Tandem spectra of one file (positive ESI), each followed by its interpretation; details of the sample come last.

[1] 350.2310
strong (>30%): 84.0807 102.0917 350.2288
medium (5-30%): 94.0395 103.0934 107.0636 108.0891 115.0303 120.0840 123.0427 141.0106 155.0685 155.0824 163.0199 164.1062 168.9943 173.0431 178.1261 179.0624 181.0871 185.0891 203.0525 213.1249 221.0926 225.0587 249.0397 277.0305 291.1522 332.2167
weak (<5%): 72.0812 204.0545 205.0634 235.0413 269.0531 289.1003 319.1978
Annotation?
Small ions: 94.0395 C4H4N3+, 84.0807 C5H10N+. No confident formula. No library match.

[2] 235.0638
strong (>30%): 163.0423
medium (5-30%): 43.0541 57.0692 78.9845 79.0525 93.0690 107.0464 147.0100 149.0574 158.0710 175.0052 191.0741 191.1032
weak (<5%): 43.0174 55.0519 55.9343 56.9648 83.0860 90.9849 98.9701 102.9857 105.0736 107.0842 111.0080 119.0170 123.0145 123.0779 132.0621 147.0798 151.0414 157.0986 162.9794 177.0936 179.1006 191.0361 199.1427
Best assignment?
Small ions: 158.0710 C9H8N3+, 43.0541 C3H7+. Candidate ion formulas, none certain: C9H15O5S+ (42% of fragment height). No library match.

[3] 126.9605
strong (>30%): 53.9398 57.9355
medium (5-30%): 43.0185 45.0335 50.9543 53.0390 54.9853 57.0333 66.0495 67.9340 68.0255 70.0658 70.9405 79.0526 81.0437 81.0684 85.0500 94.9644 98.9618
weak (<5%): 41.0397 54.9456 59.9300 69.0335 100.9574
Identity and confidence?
Reads as inorganic or metal-containing ion.

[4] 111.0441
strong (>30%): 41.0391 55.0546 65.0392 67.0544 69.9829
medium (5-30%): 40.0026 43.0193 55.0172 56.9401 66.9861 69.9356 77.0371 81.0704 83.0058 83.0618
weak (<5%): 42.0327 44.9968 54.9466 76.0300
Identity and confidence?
Likely formula C6H6O2 ([M+H]+, ion C6H7O2+).
Assigned peaks: 67.0544 = C5H7+ (CO2 lost) | 65.0392 = C5H5+ (CH2O2 lost) | 55.0546 = C4H7+ (C2O2 lost) | 55.0172 = C3H3O+ (C3H4O lost) | 41.0391 = C3H5+ (C3H2O2 lost)

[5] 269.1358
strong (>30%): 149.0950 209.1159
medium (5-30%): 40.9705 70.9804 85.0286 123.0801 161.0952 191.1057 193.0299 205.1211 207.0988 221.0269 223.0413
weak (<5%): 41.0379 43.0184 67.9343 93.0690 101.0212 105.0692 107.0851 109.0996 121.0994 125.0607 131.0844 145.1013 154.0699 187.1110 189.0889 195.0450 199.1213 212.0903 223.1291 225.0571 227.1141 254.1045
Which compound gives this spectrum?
Small ions: 85.0286 C4H5O2+. No confident formula. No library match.

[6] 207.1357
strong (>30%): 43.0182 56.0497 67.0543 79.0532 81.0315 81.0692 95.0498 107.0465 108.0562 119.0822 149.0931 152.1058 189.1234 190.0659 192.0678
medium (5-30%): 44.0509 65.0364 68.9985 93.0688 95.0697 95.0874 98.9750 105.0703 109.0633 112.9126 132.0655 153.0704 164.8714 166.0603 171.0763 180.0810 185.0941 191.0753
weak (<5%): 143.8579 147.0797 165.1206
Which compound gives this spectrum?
Small ions: 132.0655 C5H10NO3+, 67.0543 C5H7+, 56.0497 C3H6N+, 43.0182 C2H3O+. No confident formula. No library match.

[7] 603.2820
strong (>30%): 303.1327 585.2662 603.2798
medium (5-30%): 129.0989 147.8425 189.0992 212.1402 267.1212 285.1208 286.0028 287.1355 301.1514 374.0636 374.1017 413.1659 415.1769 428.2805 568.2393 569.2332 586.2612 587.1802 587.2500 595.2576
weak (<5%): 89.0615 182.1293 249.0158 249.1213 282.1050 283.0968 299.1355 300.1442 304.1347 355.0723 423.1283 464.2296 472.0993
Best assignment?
Tentative composition C33H39N4O7+.
Assigned peaks: 603.2798 = C33H39N4O7+ precursor | 587.2500 = C32H35N4O7+ (CH4 lost) | 423.1283 = C21H19N4O6+ | 374.1017 = C22H16NO5+ | 374.0636 = C19H10N4O5+• | 303.1327 = C16H19N2O4+ | 301.1514 = C14H23NO6+• | 300.1442 = C14H22NO6+ | 285.1208 = C13H19NO6+• | 182.1293 = C9H16N3O+

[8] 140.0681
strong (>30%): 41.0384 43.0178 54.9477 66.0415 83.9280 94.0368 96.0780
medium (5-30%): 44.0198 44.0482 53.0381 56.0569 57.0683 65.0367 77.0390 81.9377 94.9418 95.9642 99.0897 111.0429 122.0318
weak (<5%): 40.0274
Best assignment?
Mass differences fit CO2 to 96.0780, C2H5NO2 to 65.0367. Small ions: 43.0178 C2H3O+, 41.0384 C3H5+. No confident formula. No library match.

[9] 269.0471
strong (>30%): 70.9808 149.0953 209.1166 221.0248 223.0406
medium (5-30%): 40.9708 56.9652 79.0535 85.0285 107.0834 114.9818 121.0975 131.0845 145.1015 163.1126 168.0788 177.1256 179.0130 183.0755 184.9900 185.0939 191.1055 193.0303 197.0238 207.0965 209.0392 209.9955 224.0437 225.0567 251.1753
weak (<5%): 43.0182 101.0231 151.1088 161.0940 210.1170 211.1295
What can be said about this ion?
Mass differences fit CO2 to 225.0567, CH2O2 to 223.0406. Small ions: 85.0285 C4H5O2+. No confident formula. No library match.

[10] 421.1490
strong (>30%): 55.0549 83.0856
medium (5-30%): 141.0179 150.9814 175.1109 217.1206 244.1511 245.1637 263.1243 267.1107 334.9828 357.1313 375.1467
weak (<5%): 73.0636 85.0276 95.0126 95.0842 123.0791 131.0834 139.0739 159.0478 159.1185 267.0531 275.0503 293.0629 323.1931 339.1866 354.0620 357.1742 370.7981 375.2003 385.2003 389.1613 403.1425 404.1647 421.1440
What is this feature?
Tentative composition C21H25O9+.
Assigned peaks: 421.1440 = C21H25O9+ precursor | 175.1109 = C12H15O+ | 141.0179 = C6H5O4+ | 95.0126 = C5H3O2+ | 85.0276 = C4H5O2+ | 83.0856 = C6H11+ | 55.0549 = C4H7+

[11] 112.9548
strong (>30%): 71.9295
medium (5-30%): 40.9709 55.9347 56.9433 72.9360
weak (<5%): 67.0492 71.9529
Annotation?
Reads as inorganic or metal-containing ion.

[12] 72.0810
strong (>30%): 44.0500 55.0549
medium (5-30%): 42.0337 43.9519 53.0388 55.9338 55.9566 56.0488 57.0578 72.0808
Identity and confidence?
Tentative composition C4H10N+.
Assigned peaks: 72.0808 = C4H10N+ precursor | 56.0488 = C3H6N+ (CH4 lost) | 55.0549 = C4H7+ (NH3 lost) | 44.0500 = C2H6N+ (C2H4 lost) | 42.0337 = C2H4N+ (C2H6 lost)

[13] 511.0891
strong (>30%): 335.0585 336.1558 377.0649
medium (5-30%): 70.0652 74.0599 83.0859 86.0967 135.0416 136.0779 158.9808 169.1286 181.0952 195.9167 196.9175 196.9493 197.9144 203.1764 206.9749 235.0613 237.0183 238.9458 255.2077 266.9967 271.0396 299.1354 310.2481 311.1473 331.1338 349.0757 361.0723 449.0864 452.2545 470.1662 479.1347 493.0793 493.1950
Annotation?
Small ions: 86.0967 C5H12N+, 83.0859 C6H11+, 74.0599 C3H8NO+, 70.0652 C4H8N+. No confident formula. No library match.

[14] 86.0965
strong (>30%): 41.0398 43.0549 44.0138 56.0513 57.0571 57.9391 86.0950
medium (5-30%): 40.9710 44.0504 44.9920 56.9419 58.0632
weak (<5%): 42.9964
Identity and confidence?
Ion formula C5H12N+; adduct and structure open. This scan alone may not settle the call.

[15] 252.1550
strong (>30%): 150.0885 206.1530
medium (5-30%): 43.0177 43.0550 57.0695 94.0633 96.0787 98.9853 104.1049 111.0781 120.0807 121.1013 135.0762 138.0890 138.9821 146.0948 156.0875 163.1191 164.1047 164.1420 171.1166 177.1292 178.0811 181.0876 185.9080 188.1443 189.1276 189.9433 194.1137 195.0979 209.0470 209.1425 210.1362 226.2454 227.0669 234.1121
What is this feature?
Small ions: 121.1013 C9H13+, 57.0695 C4H9+, 43.0177 C2H3O+. No confident formula. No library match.

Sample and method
Species: Homo sapiens
Mass spectrometer: 6545 Q-TOF LC/MS
Title: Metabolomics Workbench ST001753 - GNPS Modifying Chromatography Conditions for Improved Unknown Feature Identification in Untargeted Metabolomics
